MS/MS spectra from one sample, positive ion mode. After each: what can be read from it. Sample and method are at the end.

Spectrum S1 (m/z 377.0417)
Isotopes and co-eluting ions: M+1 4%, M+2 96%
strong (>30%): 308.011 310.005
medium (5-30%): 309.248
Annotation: Likely inorganic or metal-containing ion. This scan alone may not settle the call. (p = 0.78). RT 56.6 min. Collision energy 35.

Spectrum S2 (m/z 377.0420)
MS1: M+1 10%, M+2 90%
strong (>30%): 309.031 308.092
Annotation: Likely inorganic or metal-containing ion. This scan alone may not settle the call. (p = 0.78). RT 56.8 min. Collision energy 35.

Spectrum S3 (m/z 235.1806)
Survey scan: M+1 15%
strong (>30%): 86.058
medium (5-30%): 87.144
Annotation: Best ion formula, uncertain: C14H23N2O+. Much of the strong signal is not assigned to this ion. RT 56.4 min. Collision energy 35.

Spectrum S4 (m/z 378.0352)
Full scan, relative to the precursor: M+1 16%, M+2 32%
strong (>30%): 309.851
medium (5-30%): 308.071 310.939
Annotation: Likely inorganic or metal-containing ion. This scan alone may not settle the call. (p = 0.78). RT 56.7 min. Collision energy 35.

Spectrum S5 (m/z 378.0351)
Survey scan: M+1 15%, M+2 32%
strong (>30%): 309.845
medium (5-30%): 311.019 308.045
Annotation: Likely inorganic or metal-containing ion. This scan alone may not settle the call. (p = 0.78). RT 56.3 min. Collision energy 35.

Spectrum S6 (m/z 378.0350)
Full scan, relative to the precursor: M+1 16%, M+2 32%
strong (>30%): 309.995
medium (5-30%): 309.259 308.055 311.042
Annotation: Likely inorganic or metal-containing ion. This scan alone may not settle the call. (p = 0.78). RT 56.7 min. Collision energy 35.

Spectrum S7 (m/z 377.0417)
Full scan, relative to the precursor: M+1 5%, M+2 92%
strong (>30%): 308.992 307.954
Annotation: Likely inorganic or metal-containing ion. This scan alone may not settle the call. (p = 0.78). RT 56.3 min. Collision energy 35.

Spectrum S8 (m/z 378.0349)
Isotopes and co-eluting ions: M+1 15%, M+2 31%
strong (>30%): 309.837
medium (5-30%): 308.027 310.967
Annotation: Likely inorganic or metal-containing ion. This scan alone may not settle the call. (p = 0.78). RT 56.6 min. Collision energy 35.

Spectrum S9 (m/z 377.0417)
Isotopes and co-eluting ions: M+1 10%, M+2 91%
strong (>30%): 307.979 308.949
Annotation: Likely inorganic or metal-containing ion. This scan alone may not settle the call. (p = 0.78). RT 56.2 min. Collision energy 35.

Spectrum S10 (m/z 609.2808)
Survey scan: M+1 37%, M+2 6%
strong (>30%): 398.242 449.248 448.259 397.237 578.271
medium (5-30%): 195.116 [C15H15+] 366.265 437.297 369.227 [C20H33O6+] 436.257
Annotation: [M+H]+ of C33H40N2O9; best candidate, uncertain: Reserpine, COC(=O)C1C2CC3c4[nH]c5cc(OC)ccc5c4CCN3CC2CC(OC(=O)c2cc(OC)c(OC)c(OC)c2)C1OC. This scan alone may not settle the call. (p = 0.52). RT 56.4 min. Collision energy 35.
Possible structures for C33H40N2O9 [M+H]+ (probability): Reserpine, COC(=O)C1C2CC3c4[nH]c5cc(OC)ccc5c4CCN3CC2CC(OC(=O)c2cc(OC)c(OC)c(OC)c2)C1OC (0.52); Methoserpidine, COC(=O)C1C2CC3c4[nH]c5ccc(OC)cc5c4CCN3CC2CC(OC(=O)c2cc(OC)c(OC)c(OC)c2)C1OC (0.06); other (0.42)

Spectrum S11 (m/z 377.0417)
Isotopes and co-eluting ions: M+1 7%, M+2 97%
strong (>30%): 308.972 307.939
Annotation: Likely inorganic or metal-containing ion. (p = 0.80). RT 56.2 min. Collision energy 35.

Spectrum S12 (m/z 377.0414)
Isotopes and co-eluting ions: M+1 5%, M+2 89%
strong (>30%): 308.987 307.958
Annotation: Likely inorganic or metal-containing ion. This scan alone may not settle the call. (p = 0.78). RT 56.6 min. Collision energy 35.

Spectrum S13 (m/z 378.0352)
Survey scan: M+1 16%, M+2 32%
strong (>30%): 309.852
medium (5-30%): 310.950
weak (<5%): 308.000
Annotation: Likely inorganic or metal-containing ion. This scan alone may not settle the call. (p = 0.78). RT 56.2 min. Collision energy 35.

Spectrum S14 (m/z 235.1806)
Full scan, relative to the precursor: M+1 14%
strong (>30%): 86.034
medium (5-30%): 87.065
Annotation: Best ion formula, uncertain: C14H23N2O+. Much of the strong signal is not assigned to this ion. RT 56.5 min. Collision energy 35.

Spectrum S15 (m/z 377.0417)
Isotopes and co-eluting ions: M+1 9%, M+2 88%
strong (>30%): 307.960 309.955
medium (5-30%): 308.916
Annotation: Likely inorganic or metal-containing ion. This scan alone may not settle the call. (p = 0.78). RT 56.5 min. Collision energy 35.

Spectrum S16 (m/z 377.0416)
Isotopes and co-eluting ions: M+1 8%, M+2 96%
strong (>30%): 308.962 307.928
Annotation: Likely inorganic or metal-containing ion. This scan alone may not settle the call. (p = 0.78). RT 56.1 min. Collision energy 35.

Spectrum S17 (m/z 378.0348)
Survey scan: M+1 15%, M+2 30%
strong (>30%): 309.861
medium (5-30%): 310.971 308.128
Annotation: Likely inorganic or metal-containing ion. This scan alone may not settle the call. (p = 0.78). RT 56.6 min. Collision energy 35.

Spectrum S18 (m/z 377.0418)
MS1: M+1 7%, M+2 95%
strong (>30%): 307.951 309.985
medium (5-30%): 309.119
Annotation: Likely inorganic or metal-containing ion. This scan alone may not settle the call. (p = 0.78). RT 56.5 min. Collision energy 35.

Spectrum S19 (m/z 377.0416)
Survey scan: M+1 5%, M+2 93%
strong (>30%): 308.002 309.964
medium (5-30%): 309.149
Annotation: Likely inorganic or metal-containing ion. This scan alone may not settle the call. (p = 0.78). RT 56.6 min. Collision energy 35.

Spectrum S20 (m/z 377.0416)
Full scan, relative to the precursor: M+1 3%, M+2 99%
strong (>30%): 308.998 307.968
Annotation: Likely inorganic or metal-containing ion. This scan alone may not settle the call. (p = 0.78). RT 56.4 min. Collision energy 35.

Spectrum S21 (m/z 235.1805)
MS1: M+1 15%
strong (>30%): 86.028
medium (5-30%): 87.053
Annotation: Best ion formula, uncertain: C14H23N2O+. Much of the strong signal is not assigned to this ion. RT 56.9 min. Collision energy 35.

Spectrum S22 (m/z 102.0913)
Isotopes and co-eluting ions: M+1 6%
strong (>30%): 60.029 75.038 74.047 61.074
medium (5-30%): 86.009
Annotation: Best ion formula, uncertain: C5H12NO+. Much of the strong signal is not assigned to this ion. RT 56.9 min. Collision energy 35.

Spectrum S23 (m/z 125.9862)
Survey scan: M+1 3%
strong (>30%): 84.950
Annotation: Likely inorganic or metal-containing ion. (p = 0.65). RT 57.0 min. Collision energy 35.

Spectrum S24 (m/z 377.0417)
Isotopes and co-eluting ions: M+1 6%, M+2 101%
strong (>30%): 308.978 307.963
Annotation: Likely inorganic or metal-containing ion. This scan alone may not settle the call. (p = 0.78). RT 56.7 min. Collision energy 35.

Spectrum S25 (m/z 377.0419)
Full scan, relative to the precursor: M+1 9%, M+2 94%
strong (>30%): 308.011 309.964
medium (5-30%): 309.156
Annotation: Likely inorganic or metal-containing ion. This scan alone may not settle the call. (p = 0.78). RT 56.5 min. Collision energy 35.

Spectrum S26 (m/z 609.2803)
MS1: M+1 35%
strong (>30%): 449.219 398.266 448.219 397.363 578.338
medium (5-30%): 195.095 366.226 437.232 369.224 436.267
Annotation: Best ion formula, uncertain: C33H41N2O9+. This scan alone may not settle the call. RT 56.8 min. Collision energy 35.

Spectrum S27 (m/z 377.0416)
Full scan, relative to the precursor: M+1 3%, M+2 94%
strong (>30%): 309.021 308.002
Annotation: Likely inorganic or metal-containing ion. This scan alone may not settle the call. (p = 0.78). RT 56.2 min. Collision energy 35.

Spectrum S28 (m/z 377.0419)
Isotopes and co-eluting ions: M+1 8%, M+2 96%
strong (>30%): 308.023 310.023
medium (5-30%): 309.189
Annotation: Likely inorganic or metal-containing ion. This scan alone may not settle the call. (p = 0.78). RT 56.5 min. Collision energy 35.

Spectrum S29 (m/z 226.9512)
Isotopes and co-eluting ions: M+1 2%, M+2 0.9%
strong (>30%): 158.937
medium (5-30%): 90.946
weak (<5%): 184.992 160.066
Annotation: Likely inorganic or metal-containing ion. (p = 0.65). RT 56.9 min. Collision energy 35.

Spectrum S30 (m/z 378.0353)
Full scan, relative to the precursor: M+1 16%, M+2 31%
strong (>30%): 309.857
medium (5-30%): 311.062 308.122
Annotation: Likely inorganic or metal-containing ion. This scan alone may not settle the call. (p = 0.78). RT 56.4 min. Collision energy 35.

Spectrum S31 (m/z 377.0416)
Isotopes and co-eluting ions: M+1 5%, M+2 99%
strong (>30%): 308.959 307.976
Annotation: Likely inorganic or metal-containing ion. This scan alone may not settle the call. (p = 0.78). RT 56.7 min. Collision energy 35.

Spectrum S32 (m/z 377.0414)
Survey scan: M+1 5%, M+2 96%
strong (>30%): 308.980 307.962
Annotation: Likely inorganic or metal-containing ion. This scan alone may not settle the call. (p = 0.78). RT 56.7 min. Collision energy 35.

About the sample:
Listed for the study as a whole: Jatropha curcas, blank sample
MS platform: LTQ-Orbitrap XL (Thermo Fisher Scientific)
Sample metadata: dev stage: stage 1 (female flower-buds); isolate: KDRI2022_SE15_JC0001; tissue: fruit
Project: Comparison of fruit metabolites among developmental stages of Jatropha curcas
